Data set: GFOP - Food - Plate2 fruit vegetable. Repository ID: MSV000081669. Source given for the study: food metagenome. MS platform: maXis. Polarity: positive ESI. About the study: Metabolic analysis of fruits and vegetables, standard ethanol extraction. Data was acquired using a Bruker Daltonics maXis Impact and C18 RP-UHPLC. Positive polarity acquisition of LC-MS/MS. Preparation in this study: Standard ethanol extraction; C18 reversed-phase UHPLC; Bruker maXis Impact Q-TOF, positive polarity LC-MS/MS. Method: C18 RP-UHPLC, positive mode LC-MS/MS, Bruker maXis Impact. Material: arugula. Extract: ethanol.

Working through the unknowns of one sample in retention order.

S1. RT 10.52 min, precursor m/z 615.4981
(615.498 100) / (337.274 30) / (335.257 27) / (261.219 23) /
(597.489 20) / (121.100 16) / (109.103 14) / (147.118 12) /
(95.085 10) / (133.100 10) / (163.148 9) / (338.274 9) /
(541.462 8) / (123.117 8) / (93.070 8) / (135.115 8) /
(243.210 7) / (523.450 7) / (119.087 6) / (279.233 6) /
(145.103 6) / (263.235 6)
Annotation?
Ion formula probably C39H67O5+.

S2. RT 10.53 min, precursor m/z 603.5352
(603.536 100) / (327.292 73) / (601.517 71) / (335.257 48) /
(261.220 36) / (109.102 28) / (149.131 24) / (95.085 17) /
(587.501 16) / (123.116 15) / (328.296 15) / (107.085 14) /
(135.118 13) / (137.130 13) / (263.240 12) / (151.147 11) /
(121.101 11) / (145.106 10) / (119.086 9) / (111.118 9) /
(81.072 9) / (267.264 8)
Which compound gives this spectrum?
Ion formula probably C39H71O4+.

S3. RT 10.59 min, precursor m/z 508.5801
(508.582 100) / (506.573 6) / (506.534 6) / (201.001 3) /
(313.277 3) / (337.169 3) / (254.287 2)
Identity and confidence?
Ion formula probably C35H74N+. A better scan would help confirm this.

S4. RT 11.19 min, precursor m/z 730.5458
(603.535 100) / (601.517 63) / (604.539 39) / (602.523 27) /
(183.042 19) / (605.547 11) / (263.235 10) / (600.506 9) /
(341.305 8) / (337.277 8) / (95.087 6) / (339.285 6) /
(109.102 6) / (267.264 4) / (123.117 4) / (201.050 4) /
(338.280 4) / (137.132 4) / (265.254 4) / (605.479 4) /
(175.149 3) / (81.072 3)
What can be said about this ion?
Ion formula probably C41H78O8P+. What was isolated is the M+1 isotope of that ion.

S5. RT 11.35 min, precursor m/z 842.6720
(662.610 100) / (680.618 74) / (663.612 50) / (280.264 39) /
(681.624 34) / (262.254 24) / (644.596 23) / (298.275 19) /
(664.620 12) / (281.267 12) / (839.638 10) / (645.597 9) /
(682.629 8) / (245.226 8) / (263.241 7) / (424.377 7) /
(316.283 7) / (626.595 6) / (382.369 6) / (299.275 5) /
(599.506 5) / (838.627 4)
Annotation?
A weak lead: HexCer 42:2;O4, C48H91NO10, [M+H]+.
Assigned peaks: 245.226 C18H29+; 280.264 C18H34NO+; 298.275 C18H36NO2+; 299.275 C22H35+; 316.283 C18H38NO3+; 382.369 C24H48NO2+; 424.377 C26H50NO3+; 662.610 C42H80NO4+ (loss of C6H12O6); 680.618 C42H82NO5+ (loss of C6H10O5)

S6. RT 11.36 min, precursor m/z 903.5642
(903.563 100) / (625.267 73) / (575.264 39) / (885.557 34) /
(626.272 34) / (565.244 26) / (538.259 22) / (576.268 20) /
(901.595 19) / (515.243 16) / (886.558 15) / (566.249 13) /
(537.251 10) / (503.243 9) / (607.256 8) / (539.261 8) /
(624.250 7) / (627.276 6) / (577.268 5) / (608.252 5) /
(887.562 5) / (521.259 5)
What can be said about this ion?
Ion formula probably C55H75N4O7+. The call may need more than this one scan.
Chance of each structure for C55H74N4O7 [M+H]+: C=Cc1c(C)c2cc3nc(c4c5nc(cc6[nH]c(cc1[nH]2)c(C)c6CC)C(C)=C5C(=O)OC4(O)C(=O)OC)C(CCC(=O)OCC=C(C)CCCC(C)CCCC(C)CCCC(C)C)C3C, p=0.11; something else, p=0.89
Assigned peaks: 537.251 C32H33N4O4+; 538.259 C34H36NO5+; 565.244 C33H33N4O5+; 575.264 C35H35N4O4+; 576.268 C32H38N3O7+; 607.256 C35H35N4O6+; 625.267 C35H37N4O7+; 903.563 C55H75N4O7+ (precursor)

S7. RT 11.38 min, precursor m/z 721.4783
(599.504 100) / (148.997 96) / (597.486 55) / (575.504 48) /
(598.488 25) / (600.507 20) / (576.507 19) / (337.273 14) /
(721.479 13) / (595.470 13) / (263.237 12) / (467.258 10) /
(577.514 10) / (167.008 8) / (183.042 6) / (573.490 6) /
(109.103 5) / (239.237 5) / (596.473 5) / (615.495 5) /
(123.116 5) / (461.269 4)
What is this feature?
The ion is C39H71NaO8P+.
Assigned peaks: 123.116 C9H15+; 148.997 C2H7NaO4P+; 167.008 C2H9NaO5P+; 239.237 C16H31O+; 263.237 C18H31O+; 573.490 C37H65O4+ (loss of C2H6NaO4P); 575.504 C37H67O4+ (loss of C2H4NaO4P); 597.486 C37H66NaO4+ (loss of C2H5O4P); 615.495 C37H68NaO5+ (loss of C2H3O3P); 721.479 C39H71NaO8P+ (precursor)

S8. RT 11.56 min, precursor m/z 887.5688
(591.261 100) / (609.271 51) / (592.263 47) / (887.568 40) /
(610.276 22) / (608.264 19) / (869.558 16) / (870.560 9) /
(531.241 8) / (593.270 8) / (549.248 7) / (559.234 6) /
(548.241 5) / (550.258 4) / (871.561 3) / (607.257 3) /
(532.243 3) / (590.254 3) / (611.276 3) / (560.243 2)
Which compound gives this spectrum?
Ion formula probably C55H75N4O6+. The call may need more than this one scan.
Chance of each structure for C55H74N4O6 [M+H]+: Bacteriochlorophyll B, CC=C1c2cc3[nH]c4c(c3C)C(=O)C(C(=O)OC)c4c3nc(cc4[nH]c(cc(n2)C1C)c(C(C)=O)c4C)C(C)C3CCC(=O)OCC=C(C)CCCC(C)CCCC(C)CCCC(C)C, p=0.12; C=Cc1c2[nH]c(c1C)C=C1NC(=C3c4[nH]c(c(C)c4C(=O)C3C(=O)OC)C=c3[nH]c(c(C=O)c3CC)=C2)C(CCC(=O)OCC=C(C)CCCC(C)CCCC(C)CCCC(C)C)C1C, p=0.04; something else, p=0.84
Assigned peaks: 549.248 C33H33N4O4+; 559.234 C34H31N4O4+; 591.261 C35H35N4O5+; 608.264 C35H36N4O6+•; 609.271 C35H37N4O6+; 869.558 C55H73N4O5+ (loss of H2O); 887.568 C55H75N4O6+ (precursor)

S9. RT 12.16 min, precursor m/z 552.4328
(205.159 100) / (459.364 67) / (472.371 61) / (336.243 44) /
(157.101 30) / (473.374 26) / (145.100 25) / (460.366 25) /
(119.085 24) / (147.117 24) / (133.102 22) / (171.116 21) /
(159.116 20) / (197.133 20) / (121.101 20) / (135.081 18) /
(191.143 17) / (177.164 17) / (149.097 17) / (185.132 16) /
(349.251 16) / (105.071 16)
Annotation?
Fragments with one fitting formula: 157.101 C12H13+, 149.097 C10H13O+, 147.117 C11H15+, 135.081 C9H11O+, 133.102 C10H13+, 121.101 C9H13+. No formula scored well. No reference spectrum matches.

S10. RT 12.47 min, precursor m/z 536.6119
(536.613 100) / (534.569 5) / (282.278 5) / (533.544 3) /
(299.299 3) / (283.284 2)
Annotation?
Ion formula probably C37H78N+. A better scan would help confirm this.

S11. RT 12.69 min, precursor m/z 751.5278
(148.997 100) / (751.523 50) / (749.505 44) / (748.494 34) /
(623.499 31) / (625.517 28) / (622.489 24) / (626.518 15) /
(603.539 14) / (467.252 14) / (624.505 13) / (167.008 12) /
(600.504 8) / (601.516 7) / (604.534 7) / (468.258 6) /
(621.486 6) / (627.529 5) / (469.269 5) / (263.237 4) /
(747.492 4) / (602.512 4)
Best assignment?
Likely formula C41H77O8P ([M+Na]+, ion C41H77NaO8P+).
Chance of each structure for C41H77O8P [M+Na]+: CCCCCCCCC=CCCCCCCCC(=O)OCC(COP(=O)(O)OCC)OC(=O)CCCCCCCC=CCCCCCCCC, p=0.30; CCCCCCCCC=CCCCCCCCC(=O)OCC(COP(=O)(OC)OC)OC(=O)CCCCCCCC=CCCCCCCCC, p=0.07; something else, p=0.63
Assigned peaks: 148.997 C2H7NaO4P+; 167.008 C2H9NaO5P+; 263.237 C18H31O+; 467.252 C23H41NaO6P+; 469.269 C23H43NaO6P+; 601.516 C37H70NaO4+ (loss of C4H7O4P); 751.523 C41H77NaO8P+ (precursor)

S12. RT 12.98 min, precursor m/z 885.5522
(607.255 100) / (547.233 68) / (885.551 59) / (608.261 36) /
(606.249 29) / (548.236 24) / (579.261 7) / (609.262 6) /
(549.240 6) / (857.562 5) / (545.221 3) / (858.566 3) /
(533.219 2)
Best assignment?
Likely formula C55H72N4O6 ([M+H]+, ion C55H73N4O6+).
Chance of each structure for C55H72N4O6 [M+H]+: C=CC1=C(C)C2=NC1=CC1=NC(=C(CC)C1=CO)C=c1[nH]c3c(c1C)C(=O)C(C(=O)OC)C=3C1=NC(=C2)C(C)C1CCC(=O)OCC=C(C)CCCC(C)CCCC(C)CCCC(C)C, p=0.30; C=CC1=C(C)C2=NC1=CC1=NC(=CC3=NC4=C(C5=NC(=C2)C(C)C5CCC(=O)OCC=C(C)CCCC(C)CCCC(C)CCCC(C)C)C(O)(C(=O)OC)C(=O)C4=C3C)C(CC)=C1C, p=0.07; C=CC1=C2C=C3N=C(C=c4[nH]c5c(c4C)C(=O)C(C(=O)OC)C=5C4=NC(=CC(=N2)C1=CO)C(C)C4CCC(=O)OCC=C(C)CCCC(C)CCCC(C)CCCC(C)C)C(CC)=C3C, p=0.04; something else, p=0.59
Assigned peaks: 547.233 C33H31N4O4+; 579.261 C34H35N4O5+; 606.249 C35H34N4O6+•; 607.255 C35H35N4O6+; 885.551 C55H73N4O6+ (precursor)

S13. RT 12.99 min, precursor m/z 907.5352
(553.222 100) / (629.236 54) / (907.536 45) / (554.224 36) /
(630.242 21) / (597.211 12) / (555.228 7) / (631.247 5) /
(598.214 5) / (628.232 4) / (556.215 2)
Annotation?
Ion formula probably C55H72N4NaO6+.
Chance of each structure for C55H72N4O6 [M+Na]+: Pheophytin-b, C=Cc1c(C)c2cc3nc(c4c5[nH]c(cc6nc(cc1[nH]2)C(C=O)=C6CC)c(C)c5C(=O)C4C(=O)OC)C(CCC(=O)OCC=C(C)CCCC(C)CCCC(C)CCCC(C)C)C3C, p=0.12; something else, p=0.88
Assigned peaks: 597.211 C34H30N4NaO5+; 629.236 C35H34N4NaO6+; 907.536 C55H72N4NaO6+ (precursor)

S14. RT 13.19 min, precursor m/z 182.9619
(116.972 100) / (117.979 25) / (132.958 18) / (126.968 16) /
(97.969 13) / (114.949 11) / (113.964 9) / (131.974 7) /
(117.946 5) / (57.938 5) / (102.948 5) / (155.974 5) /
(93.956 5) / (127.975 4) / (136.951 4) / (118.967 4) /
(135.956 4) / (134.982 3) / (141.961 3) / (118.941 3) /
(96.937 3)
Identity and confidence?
Likely inorganic or metal-containing ion.
